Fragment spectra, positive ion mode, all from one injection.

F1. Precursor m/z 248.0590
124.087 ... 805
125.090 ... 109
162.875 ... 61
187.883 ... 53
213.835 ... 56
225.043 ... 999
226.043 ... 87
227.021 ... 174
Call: Reads as siloxane background ion. Estimated probability 0.95. RT = 10.3 min

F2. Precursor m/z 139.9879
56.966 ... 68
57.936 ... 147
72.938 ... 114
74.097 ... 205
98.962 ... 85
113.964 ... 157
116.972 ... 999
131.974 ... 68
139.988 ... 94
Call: Reads as inorganic or metal-containing ion. Estimated probability 0.80. RT = 10.4 min

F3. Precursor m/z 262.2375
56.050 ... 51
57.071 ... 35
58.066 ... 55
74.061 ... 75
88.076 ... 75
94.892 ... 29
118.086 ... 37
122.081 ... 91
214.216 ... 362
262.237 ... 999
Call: [M+H]+ of C14H31NO3; a weak lead is N,N-bis(2-hydroxyethyl)decan-1-amine oxide, CCCCCCCCCC[N+]([O-])(CCO)CCO or something close to it. Estimated probability 0.52. RT = 10.2 min.
Possible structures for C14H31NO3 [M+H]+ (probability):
N,N-bis(2-hydroxyethyl)decan-1-amine oxide, CCCCCCCCCC[N+]([O-])(CCO)CCO 41%
none of these 59%
Peak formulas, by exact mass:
56.050 C3H6N+
57.071 C4H9+
58.066 C3H8N+
74.061 C3H8NO+
88.076 C4H10NO+
118.086 C5H12NO2+
122.081 C4H12NO3+
214.216 C13H28NO+ loss of CH4O2
262.237 C14H32NO3+ precursor

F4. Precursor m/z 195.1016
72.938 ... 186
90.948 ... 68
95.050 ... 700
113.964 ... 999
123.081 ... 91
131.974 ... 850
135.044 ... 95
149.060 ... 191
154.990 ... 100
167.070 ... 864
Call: Best ion formula, uncertain: C11H15O3+. Some main peaks are unassigned, so the spectrum may be mixed. RT = 10.5 min

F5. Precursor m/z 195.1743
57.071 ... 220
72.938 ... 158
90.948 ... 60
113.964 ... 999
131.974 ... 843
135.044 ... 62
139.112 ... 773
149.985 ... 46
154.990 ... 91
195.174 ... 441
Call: Composition C13H23O+; not identified further. A better scan would help confirm this. Some main peaks are unassigned, so the spectrum may be mixed. RT = 10.5 min

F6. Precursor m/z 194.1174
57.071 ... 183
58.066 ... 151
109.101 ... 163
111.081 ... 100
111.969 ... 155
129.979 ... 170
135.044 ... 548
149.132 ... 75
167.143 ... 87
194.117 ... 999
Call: [M]+ of C11H16NO2; a weak lead is (4-carboxyphenyl)methyl-trimethylazanium, C[N+](C)(C)Cc1ccc(C(=O)O)cc1 or something close to it. Estimated probability 0.51. RT = 10.3 min.
Possible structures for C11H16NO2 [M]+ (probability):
(4-carboxyphenyl)methyl-trimethylazanium, C[N+](C)(C)Cc1ccc(C(=O)O)cc1 46%
none of these 54%
Peak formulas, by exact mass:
57.071 C4H9+
58.066 C3H8N+
109.101 C8H13+ loss of C3H3NO2
111.081 C7H11O+ loss of C4H5NO
135.044 C8H7O2+ loss of C3H9N
194.117 C11H16NO2+ precursor

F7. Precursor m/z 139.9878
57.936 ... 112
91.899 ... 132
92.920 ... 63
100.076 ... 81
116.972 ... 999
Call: Reads as inorganic or metal-containing ion. Estimated probability 0.65. RT = 10.9 min

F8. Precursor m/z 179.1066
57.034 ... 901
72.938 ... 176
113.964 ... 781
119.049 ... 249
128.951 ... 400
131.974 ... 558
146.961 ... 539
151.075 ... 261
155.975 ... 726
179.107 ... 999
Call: Likely formula C11H14O2 ([M+H]+, ion C11H15O2+). Some main peaks are unassigned, so the spectrum may be mixed. RT = 10.4 min

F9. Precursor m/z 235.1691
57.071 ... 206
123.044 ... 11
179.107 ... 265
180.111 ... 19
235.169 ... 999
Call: [M+H]+ of C15H22O2; a weak lead is 3,5-Ditert-butyl-4-hydroxybenzaldehyde, CC(C)(C)c1cc(C=O)cc(C(C)(C)C)c1O or something close to it. Estimated probability 0.58. RT = 10.5 min.
Possible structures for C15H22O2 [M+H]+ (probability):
3,5-Ditert-butyl-4-hydroxybenzaldehyde, CC(C)(C)c1cc(C=O)cc(C(C)(C)C)c1O 45%
3,5-Di-tert-butylsalicylaldehyde, CC(C)(C)c1cc(C=O)c(O)c(C(C)(C)C)c1 6%
none of these 49%
Peak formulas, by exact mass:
57.071 C4H9+
123.044 C7H7O2+
179.107 C11H15O2+ loss of C4H8
235.169 C15H23O2+ precursor

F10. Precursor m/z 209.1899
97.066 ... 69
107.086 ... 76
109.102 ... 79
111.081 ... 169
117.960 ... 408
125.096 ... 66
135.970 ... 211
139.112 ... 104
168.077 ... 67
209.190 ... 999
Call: Best ion formula, uncertain: C14H25O+. RT = 10.7 min

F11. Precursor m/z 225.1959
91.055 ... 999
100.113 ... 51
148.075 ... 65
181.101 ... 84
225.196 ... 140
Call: Likely formula C13H24N2O ([M+H]+, ion C13H25N2O+). Estimated probability 0.82. RT = 10.4 min.
Possible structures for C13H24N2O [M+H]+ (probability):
Dicyclohexylurea, O=C(NC1CCCCC1)NC1CCCCC1 34%
none of these 66%
Peak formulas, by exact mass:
91.055 C7H7+
100.113 C6H14N+
225.196 C13H25N2O+ precursor

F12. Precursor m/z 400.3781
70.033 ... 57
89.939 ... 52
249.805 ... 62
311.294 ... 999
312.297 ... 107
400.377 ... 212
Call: Composition C24H50NO3+; not identified further. RT = 10.3 min

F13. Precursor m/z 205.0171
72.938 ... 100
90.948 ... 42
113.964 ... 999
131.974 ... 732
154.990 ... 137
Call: Reads as inorganic or metal-containing ion. Estimated probability 0.80. RT = 10.4 min

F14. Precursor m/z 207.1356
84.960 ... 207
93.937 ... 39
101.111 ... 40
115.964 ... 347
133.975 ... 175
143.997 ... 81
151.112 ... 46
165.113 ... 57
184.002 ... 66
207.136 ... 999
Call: Fragments with one fitting formula: 165.113 C7H17O4+, 151.112 C10H15O+. RT = 10.3 min

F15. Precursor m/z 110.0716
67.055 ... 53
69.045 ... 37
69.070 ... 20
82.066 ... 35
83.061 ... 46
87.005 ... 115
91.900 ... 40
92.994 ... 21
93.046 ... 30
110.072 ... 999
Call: Composition C5H8N3+; not identified further. RT = 10.8 min

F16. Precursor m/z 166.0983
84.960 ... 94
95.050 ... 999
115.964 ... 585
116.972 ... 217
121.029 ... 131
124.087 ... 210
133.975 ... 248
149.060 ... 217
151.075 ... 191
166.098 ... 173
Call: Likely formula C8H11N3O ([M+H]+, ion C8H12N3O+). RT = 10.5 min

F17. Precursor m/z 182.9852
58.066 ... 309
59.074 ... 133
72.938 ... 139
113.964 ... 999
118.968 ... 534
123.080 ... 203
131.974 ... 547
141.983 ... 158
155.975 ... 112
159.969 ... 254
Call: Reads as inorganic or metal-containing ion. Estimated probability 0.80. RT = 10.2 min

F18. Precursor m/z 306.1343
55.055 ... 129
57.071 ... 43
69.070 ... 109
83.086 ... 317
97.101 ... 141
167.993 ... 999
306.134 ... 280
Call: Best ion formula, uncertain: C17H24NS2+. Estimated probability 0.51. RT = 10.3 min.
Peak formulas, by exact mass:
55.055 C4H7+
57.071 C4H9+
69.070 C5H9+
83.086 C6H11+
97.101 C7H13+
167.993 C7H6NS2+
306.134 C17H24NS2+ precursor

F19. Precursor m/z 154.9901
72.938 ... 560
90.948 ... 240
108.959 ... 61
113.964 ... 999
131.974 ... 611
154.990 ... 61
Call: Reads as inorganic or metal-containing ion. Estimated probability 0.80. RT = 10.3 min

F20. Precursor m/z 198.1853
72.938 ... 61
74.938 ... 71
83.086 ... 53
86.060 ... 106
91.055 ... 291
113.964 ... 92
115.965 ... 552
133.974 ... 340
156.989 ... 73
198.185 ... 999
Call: Composition C12H24NO+; not identified further. A better scan would help confirm this. RT = 10.5 min

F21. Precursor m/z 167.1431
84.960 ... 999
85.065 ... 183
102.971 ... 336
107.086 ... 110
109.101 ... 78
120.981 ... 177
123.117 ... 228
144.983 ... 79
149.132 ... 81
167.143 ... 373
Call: Likely formula C11H18O ([M+H]+, ion C11H19O+). Some main peaks are unassigned, so the spectrum may be mixed. RT = 10.3 min

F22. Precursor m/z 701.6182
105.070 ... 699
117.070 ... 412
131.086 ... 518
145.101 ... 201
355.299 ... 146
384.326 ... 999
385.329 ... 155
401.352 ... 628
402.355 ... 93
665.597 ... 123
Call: Best ion formula, uncertain: C44H81N2O4+. Likely class: Fatty Acyls. Estimated probability 0.67. RT = 11.0 min.
Possible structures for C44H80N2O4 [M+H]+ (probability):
CCCCCCC(O)CCCCCCCCCCC(=O)NCc1cccc(CNC(=O)CCCCCCCCCCC(O)CCCCCC)c1 32%
none of these 68%
Peak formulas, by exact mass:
105.070 C8H9+
117.070 C9H9+
131.086 C10H11+
145.101 C11H13+
401.352 C26H45N2O+

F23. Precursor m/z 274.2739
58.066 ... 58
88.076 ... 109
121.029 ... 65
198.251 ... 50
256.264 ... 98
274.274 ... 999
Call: Composition C16H36NO2+; not identified further. Estimated probability 1.00. RT = 10.2 min.
Possible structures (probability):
Palmitic acid, CCCCCCCCCCCCCCCC(=O)O as [M+NH4]+ 30%
Lauryldiethanolamine, CCCCCCCCCCCCN(CCO)CCO as [M+H]+ 12%
none of these 58%
Peak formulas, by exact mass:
58.066 C3H8N+
88.076 C4H10NO+
256.264 C16H34NO+ loss of H2O
274.274 C16H36NO2+ precursor

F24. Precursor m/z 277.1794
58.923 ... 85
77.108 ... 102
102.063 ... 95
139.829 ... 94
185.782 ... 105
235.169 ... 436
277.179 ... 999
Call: Best ion formula, uncertain: C17H25O3+. RT = 10.4 min

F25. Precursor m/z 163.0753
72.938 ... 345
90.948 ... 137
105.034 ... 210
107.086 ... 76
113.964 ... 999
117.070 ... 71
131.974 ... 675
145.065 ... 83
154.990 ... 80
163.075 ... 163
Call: Best ion formula, uncertain: C10H11O2+. Some main peaks are unassigned, so the spectrum may be mixed. RT = 10.3 min

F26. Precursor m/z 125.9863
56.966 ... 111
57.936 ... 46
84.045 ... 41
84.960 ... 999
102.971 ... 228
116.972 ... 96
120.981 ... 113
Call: Reads as inorganic or metal-containing ion. Estimated probability 0.80. RT = 10.3 min

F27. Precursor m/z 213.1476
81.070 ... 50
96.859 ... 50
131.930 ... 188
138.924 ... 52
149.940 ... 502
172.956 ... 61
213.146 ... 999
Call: Reads as inorganic or metal-containing ion. Estimated probability 0.80. RT = 10.2 min

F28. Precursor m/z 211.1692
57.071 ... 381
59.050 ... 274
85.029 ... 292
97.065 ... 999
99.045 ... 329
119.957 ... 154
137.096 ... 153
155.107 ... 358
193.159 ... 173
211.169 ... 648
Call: Likely formula C13H22O2 ([M+H]+, ion C13H23O2+). Likely class: Organooxygen compounds. Estimated probability 0.86. RT = 10.5 min.
Peak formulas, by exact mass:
57.071 C4H9+
59.050 C3H7O+
85.029 C4H5O2+
97.065 C6H9O+
99.045 C5H7O2+
137.096 C9H13O+ loss of C4H10O
155.107 C9H15O2+ loss of C4H8
193.159 C13H21O+ loss of H2O
211.169 C13H23O2+ precursor

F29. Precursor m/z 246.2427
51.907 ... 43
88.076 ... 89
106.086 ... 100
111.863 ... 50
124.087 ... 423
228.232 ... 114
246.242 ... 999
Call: Composition C14H32NO2+; not identified further. RT = 10.2 min

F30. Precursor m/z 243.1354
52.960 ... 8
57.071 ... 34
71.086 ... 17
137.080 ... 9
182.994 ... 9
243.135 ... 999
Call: Best ion formula, uncertain: C14H20NaO2+. Estimated probability 0.54. RT = 10.5 min.
Peak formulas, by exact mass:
57.071 C4H9+
71.086 C5H11+
243.135 C14H20NaO2+ precursor

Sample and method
Source given for the study: Rattus norvegicus
Mass spectrometer: Q Exactive
Method: wash method
Project: ONR Primary - Stool and Plasma
